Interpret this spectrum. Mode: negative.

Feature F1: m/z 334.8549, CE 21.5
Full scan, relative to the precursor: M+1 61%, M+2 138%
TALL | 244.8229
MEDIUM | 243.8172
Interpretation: Reads as inorganic or metal-containing ion. This scan alone may not settle the call. Estimated probability 0.78. RT 29.9 min.

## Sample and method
Source: Solanum lycopersicum
MS platform: Thermo Q Exactive Plus Orbitrap
Preparation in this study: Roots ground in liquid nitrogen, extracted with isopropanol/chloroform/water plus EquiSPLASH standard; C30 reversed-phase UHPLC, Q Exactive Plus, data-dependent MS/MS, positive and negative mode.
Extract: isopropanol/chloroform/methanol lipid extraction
Strain: Moneymaker
Material: roots
Method: C30 reversed phase, negative mode
Treatment: hypoxia (48 h waterlogging)
Project: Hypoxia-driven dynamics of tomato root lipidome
